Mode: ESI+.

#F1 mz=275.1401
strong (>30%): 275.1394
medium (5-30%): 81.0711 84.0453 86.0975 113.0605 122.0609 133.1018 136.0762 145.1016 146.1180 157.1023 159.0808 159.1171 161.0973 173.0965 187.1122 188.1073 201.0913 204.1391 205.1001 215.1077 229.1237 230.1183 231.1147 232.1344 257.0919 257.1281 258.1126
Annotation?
Tentative composition C15H19N2O3+. Retention 4.4 min.
Peaks:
275.1394 precursor
232.1344 C14H18NO2+ loss of HNCO
231.1147 C13H15N2O2+ loss of C2H4O
230.1183 C14H16NO2+ loss of CH3NO
215.1077 C14H15O2+ loss of CH4N2O
204.1391 C13H18NO+ loss of C2HNO2
201.0913 C13H13O2+ loss of C2H6N2O
188.1073 C12H14NO+ loss of C3H5NO2
187.1122 C13H15O+ loss of C2H4N2O2
173.0965 C12H13O+ loss of C3H6N2O2
161.0973 C11H13O+ loss of C4H6N2O2
159.1171 C12H15+ loss of C3H4N2O3
159.0808 C11H11O+ loss of C4H8N2O2
157.1023 C12H13+ loss of C3H6N2O3
145.1016 C11H13+ loss of C4H6N2O3
136.0762 C8H10NO+ loss of C7H9NO2
122.0609 C7H8NO+ loss of C8H11NO2
113.0605 C6H9O2+ loss of C9H10N2O
86.0975 C5H12N+ loss of C10H7NO3
84.0453 C4H6NO+ loss of C11H13NO2
81.0711 C6H9+ loss of C9H10N2O3

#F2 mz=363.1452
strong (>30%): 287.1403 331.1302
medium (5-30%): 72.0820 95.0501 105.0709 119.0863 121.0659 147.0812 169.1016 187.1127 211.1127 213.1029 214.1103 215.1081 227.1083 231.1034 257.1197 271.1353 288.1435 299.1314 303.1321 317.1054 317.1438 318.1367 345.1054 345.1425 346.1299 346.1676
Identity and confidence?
C19H23O7+; most likely C19H22O7 as [M+H]+. No structure assigned. Retention 4.4 min.

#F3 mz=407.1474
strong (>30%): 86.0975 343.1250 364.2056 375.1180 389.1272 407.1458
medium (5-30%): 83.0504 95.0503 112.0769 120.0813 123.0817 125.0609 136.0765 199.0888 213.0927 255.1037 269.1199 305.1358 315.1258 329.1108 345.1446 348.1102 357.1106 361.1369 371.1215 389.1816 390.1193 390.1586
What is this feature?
Low-mass fragments fit 136.0765 C8H10NO+, 125.0609 C7H9O2+, 120.0813 C8H10N+, 112.0769 C6H10NO+, 95.0503 C6H7O+, 86.0975 C5H12N+, 83.0504 C5H7O+. Often a marker: 136.0765 (tyrosine immonium), 120.0813 (phenylalanine immonium), 86.0975 (leucine or isoleucine immonium); isomers are possible. Retention 4.3 min.

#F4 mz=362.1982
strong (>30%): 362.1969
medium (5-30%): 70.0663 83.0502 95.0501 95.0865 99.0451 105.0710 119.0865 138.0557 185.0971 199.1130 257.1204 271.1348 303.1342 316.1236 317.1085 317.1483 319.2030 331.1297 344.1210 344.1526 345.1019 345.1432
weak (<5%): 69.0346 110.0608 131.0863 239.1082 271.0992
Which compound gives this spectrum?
The ion is C20H28NO5+. Retention 4.2 min.
Peaks:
362.1969 precursor
271.1348 C17H19O3+ loss of C3H9NO2
257.1204 C19H15N+•
199.1130 C14H15O+ loss of C6H13NO4
185.0971 C13H13O+ loss of C7H15NO4
131.0863 C10H11+
119.0865 C9H11+
105.0710 C8H9+
99.0451 C5H7O2+
95.0865 C7H11+
95.0501 C6H7O+
83.0502 C5H7O+
69.0346 C4H5O+

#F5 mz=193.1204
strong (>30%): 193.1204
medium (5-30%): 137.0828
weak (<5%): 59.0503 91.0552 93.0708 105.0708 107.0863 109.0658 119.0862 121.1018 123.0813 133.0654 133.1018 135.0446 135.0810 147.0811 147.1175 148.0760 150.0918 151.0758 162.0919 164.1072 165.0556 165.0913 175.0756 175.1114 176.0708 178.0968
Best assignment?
Tentative composition C8H13N6+. This spectrum alone may not be enough to confirm it. Retention 4.1 min.

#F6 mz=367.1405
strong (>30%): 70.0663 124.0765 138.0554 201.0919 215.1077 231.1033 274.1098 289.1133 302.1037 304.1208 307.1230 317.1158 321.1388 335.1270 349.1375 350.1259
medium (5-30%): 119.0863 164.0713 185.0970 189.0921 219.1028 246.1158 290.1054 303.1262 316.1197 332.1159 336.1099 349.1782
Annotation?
Low-mass fragments fit 124.0765 C7H10NO+, 119.0863 C9H11+, 70.0663 C4H8N+. Often a marker: 70.0663 (proline immonium); isomers are possible. Retention 4.3 min.

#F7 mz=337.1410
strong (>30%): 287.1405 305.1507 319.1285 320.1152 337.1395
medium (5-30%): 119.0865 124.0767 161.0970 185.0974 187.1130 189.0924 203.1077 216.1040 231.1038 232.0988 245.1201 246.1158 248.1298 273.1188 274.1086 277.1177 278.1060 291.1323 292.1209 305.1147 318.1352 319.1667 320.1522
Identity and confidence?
The ion is C16H21N2O6+. This scan alone may not settle the call. Retention 4.2 min.
Peaks:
337.1395 precursor
320.1152 C16H18NO6+ loss of NH3
305.1147 C15H17N2O5+ loss of CH4O
292.1209 C15H18NO5+ loss of CH3NO
274.1086 C15H16NO4+ loss of CH5NO2
248.1298 C14H18NO3+ loss of C2H3NO3
232.0988 C13H14NO3+ loss of C3H7NO3
231.1038 C14H15O3+ loss of C2H6N2O3
216.1040 C13H14NO2+ loss of C3H7NO4
203.1077 C13H15O2+ loss of C3H6N2O4
189.0924 C12H13O2+ loss of C4H8N2O4
187.1130 C13H15O+ loss of C3H6N2O5
185.0974 C13H13O+ loss of C3H8N2O5
161.0970 C11H13O+ loss of C5H8N2O5
124.0767 C7H10NO+
119.0865 C9H11+

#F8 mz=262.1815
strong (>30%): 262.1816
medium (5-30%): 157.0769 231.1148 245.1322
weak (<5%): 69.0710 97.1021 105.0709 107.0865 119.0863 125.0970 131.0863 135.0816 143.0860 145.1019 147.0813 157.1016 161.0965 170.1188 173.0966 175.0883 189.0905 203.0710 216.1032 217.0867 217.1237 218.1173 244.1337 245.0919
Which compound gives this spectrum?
Tentative composition C16H24NO2+. Retention 4.1 min.
Peaks:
262.1816 precursor
217.1237 C14H17O2+ loss of C2H7N
173.0966 C12H13O+ loss of C4H11NO
170.1188 C9H16NO2+ loss of C7H8
161.0965 C11H13O+ loss of C5H11NO
157.1016 C12H13+ loss of C4H11NO2
147.0813 C10H11O+ loss of C6H13NO
145.1019 C11H13+ loss of C5H11NO2
143.0860 C11H11+ loss of C5H13NO2
131.0863 C10H11+ loss of C6H13NO2
125.0970 C8H13O+ loss of C8H11NO
119.0863 C9H11+ loss of C7H13NO2
107.0865 C8H11+ loss of C8H13NO2
105.0709 C8H9+ loss of C8H15NO2
97.1021 C7H13+ loss of C9H11NO2
69.0710 C5H9+ loss of C11H15NO2

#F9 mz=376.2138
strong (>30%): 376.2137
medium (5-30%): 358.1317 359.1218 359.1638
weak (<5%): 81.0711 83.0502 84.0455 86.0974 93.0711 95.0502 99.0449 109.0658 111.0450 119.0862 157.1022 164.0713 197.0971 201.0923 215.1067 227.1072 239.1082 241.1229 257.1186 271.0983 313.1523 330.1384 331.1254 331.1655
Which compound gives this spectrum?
Tentative composition C21H30NO5+. Retention 4.0 min.
Peaks:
376.2137 precursor
257.1186 C16H17O3+ loss of C5H13NO2
241.1229 C16H17O2+ loss of C5H13NO3
227.1072 C15H15O2+ loss of C6H15NO3
201.0923 C13H13O2+ loss of C8H17NO3
197.0971 C14H13O+ loss of C7H17NO4
164.0713 C9H10NO2+
157.1022 C12H13+
119.0862 C9H11+
111.0450 C6H7O2+
109.0658 C7H9O+
99.0449 C5H7O2+
95.0502 C6H7O+
93.0711 C7H9+
83.0502 C5H7O+
81.0711 C6H9+

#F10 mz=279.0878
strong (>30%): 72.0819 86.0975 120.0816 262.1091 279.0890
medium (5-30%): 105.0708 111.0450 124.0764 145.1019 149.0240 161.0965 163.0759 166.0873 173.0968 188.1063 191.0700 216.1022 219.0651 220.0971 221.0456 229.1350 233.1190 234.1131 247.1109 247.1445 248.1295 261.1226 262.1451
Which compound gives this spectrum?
Low-mass fragments fit 145.1019 C11H13+, 120.0816 C8H10N+, 111.0450 C6H7O2+, 105.0708 C8H9+, 86.0975 C5H12N+, 72.0819 C4H10N+. Often a marker: 120.0816 (phenylalanine immonium), 86.0975 (leucine or isoleucine immonium); isomers are possible. Retention 4.4 min.

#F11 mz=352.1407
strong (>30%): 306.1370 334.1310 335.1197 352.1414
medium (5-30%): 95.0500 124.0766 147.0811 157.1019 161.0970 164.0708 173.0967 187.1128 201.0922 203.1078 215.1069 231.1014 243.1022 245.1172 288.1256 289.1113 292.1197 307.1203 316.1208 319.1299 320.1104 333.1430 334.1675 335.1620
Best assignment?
Tentative composition C17H22NO7+. Retention 4.4 min.
Peaks:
352.1414 precursor
334.1310 C17H20NO6+ loss of H2O
316.1208 C17H18NO5+ loss of 2 H2O
307.1203 C16H19O6+ loss of CH3NO
306.1370 C16H20NO5+ loss of CH2O2
292.1197 C15H18NO5+ loss of C2H4O2
288.1256 C16H18NO4+ loss of CH2O2 + H2O
243.1022 C15H15O3+ loss of C2H7NO4
215.1069 C14H15O2+ loss of C3H7NO5
203.1078 C13H15O2+ loss of C4H7NO5
201.0922 C13H13O2+ loss of C4H9NO5
187.1128 C13H15O+ loss of C4H7NO6
173.0967 C12H13O+ loss of C5H9NO6
164.0708 C9H10NO2+ loss of C8H12O5
161.0970 C11H13O+ loss of C6H9NO6
157.1019 C12H13+ loss of C5H9NO7
147.0811 C10H11O+
124.0766 C7H10NO+
95.0500 C6H7O+

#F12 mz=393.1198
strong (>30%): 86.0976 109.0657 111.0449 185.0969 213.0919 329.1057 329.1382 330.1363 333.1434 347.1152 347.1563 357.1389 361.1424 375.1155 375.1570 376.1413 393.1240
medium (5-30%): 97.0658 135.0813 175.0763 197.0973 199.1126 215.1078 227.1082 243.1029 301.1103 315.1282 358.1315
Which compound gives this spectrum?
Precursor loses CH2O2 to 347.1152. Low-mass fragments fit 111.0449 C6H7O2+, 109.0657 C7H9O+, 97.0658 C6H9O+, 86.0976 C5H12N+. Often a marker: 86.0976 (leucine or isoleucine immonium); isomers are possible. Retention 4.2 min.

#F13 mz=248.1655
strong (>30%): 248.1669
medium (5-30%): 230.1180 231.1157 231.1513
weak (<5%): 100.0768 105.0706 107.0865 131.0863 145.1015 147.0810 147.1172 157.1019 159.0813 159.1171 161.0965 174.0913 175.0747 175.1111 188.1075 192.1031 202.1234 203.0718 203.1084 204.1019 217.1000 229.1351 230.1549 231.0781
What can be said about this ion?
The ion is C15H22NO2+. Retention 4.0 min.
Peaks:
248.1669 precursor
230.1549 C15H20NO+ loss of H2O
203.1084 C13H15O2+ loss of C2H7N
202.1234 C13H16NO+ loss of C2H6O
192.1031 C11H14NO2+ loss of C4H8
188.1075 C12H14NO+ loss of C3H8O
161.0965 C11H13O+ loss of C4H9NO
159.1171 C12H15+ loss of C3H7NO2
159.0813 C11H11O+ loss of C4H11NO
157.1019 C12H13+ loss of C3H9NO2
147.1172 C11H15+ loss of C4H7NO2
147.0810 C10H11O+ loss of C5H11NO
145.1015 C11H13+ loss of C4H9NO2
131.0863 C10H11+ loss of C5H11NO2
107.0865 C8H11+ loss of C7H11NO2
105.0706 C8H9+ loss of C7H13NO2
100.0768 C5H10NO+ loss of C10H12O

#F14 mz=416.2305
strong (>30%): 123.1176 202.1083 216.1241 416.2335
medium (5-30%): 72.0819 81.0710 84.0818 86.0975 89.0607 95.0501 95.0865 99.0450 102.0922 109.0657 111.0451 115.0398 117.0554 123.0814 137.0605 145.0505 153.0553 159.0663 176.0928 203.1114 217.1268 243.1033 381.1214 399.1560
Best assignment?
Ranked ion formulas (unconfirmed): C20H34NO8+ 0.79. If C20H34NO8+: assigned ions: 216.1241 C10H18NO4+, 202.1083 C9H16NO4+, 176.0928 C7H14NO4+, 159.0663 C7H11O4+, 153.0553 C8H9O3+, 145.0505 C6H9O4+, 137.0605 C8H9O2+, 123.1176 C9H15+, 117.0554 C5H9O3+, 115.0398 C5H7O3+, 111.0451 C6H7O2+, 109.0657 C7H9O+, 99.0450 C5H7O2+, 95.0865 C7H11+, 95.0501 C6H7O+, 89.0607 C4H9O2+, 81.0710 C6H9+. Retention 4.4 min.

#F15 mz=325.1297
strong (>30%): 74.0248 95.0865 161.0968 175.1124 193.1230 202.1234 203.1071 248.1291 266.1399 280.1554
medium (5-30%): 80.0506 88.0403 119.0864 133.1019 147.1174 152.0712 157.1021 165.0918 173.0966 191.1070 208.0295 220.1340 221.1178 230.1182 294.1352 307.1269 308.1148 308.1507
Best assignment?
The ion is C16H21O7+. This scan alone may not settle the call. Retention 4.4 min.

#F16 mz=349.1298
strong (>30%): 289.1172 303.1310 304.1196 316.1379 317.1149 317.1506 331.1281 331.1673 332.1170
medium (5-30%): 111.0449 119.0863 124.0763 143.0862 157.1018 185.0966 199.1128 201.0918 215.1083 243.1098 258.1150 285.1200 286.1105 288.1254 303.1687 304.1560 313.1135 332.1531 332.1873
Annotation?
Low-mass fragments fit 157.1018 C12H13+, 143.0862 C11H11+, 119.0863 C9H11+, 111.0449 C6H7O2+. Retention 4.1 min.

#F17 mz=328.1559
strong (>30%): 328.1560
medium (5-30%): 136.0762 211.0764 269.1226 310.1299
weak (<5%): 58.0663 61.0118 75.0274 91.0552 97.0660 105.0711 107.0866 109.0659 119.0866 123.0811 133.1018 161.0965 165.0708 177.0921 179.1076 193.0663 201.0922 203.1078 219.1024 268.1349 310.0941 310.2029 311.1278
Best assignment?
Tentative composition C19H22NO4+. Retention 4.0 min.
Peaks:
328.1560 precursor
268.1349 C17H18NO2+ loss of C2H4O2
219.1024 C13H15O3+ loss of C6H7NO
211.0764 C14H11O2+ loss of C5H11NO2
203.1078 C13H15O2+ loss of C6H7NO2
201.0922 C13H13O2+ loss of C6H9NO2
193.0663 C14H9O+ loss of C5H13NO3
179.1076 C11H15O2+ loss of C8H7NO2
177.0921 C11H13O2+ loss of C8H9NO2
165.0708 C13H9+ loss of C6H13NO4
161.0965 C11H13O+ loss of C8H9NO3
136.0762 C8H10NO+ loss of C11H12O3
119.0866 C9H11+
109.0659 C7H9O+
107.0866 C8H11+
105.0711 C8H9+
97.0660 C6H9O+
91.0552 C7H7+
58.0663 C3H8N+

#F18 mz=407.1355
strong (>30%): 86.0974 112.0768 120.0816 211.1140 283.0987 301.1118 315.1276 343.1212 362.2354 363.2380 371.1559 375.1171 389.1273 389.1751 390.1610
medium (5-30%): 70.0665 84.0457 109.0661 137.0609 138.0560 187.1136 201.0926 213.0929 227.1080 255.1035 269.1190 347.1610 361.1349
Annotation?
Precursor loses CH2O2 + H2O to 343.1212. Low-mass fragments fit 138.0560 C7H8NO2+, 120.0816 C8H10N+, 112.0768 C6H10NO+, 109.0661 C7H9O+, 86.0974 C5H12N+, 84.0457 C4H6NO+. Often a marker: 120.0816 (phenylalanine immonium), 86.0974 (leucine or isoleucine immonium), 84.0457 (glutamate or glutamine fragment); isomers are possible. Retention 4.4 min.

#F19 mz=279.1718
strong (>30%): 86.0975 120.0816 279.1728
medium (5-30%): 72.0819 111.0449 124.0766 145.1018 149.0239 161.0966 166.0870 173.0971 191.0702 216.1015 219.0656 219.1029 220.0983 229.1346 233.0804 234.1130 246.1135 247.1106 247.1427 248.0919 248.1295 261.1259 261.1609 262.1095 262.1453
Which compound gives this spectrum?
Tentatively H-Leu-Phe-OH, CC(C)CC(N)C(=O)NC(Cc1ccccc1)C(=O)O or a related isomer (C15H22N2O3, [M+H]+). Retention 4.3 min.
Peaks:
279.1728 precursor
262.1453 C15H20NO3+ loss of NH3
261.1609 C15H21N2O2+ loss of H2O
248.1295 C14H18NO3+ loss of CH5N
234.1130 C13H16NO3+ loss of C2H7N
229.1346 C14H17N2O+ loss of CH6O2
220.0983 C12H14NO3+ loss of C3H9N
219.1029 C13H15O3+ loss of C2H8N2
173.0971 C12H13O+ loss of C3H10N2O2
166.0870 C9H12NO2+ loss of C6H11NO
161.0966 C11H13O+ loss of C4H10N2O2
149.0239 C8H5O3+ loss of C7H18N2
145.1018 C11H13+ loss of C4H10N2O3
124.0766 C7H10NO+ loss of C8H13NO2
120.0816 C8H10N+ loss of C7H13NO3
111.0449 C6H7O2+ loss of C9H16N2O
86.0975 C5H12N+ loss of C10H11NO3
72.0819 C4H10N+
Ranked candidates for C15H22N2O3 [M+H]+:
H-Leu-Phe-OH, CC(C)CC(N)C(=O)NC(Cc1ccccc1)C(=O)O: 13%
H-Ile-Phe, CCC(C)C(N)C(=O)NC(Cc1ccccc1)C(=O)O: 3%
not listed: 84%

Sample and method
Listed for the study as a whole: Synechococcus, environmental samples
MS platform: Q Exactive
Method: Pos mode, MS2
Project: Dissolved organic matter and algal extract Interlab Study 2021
Keywords: Marine water, Phytoplankton
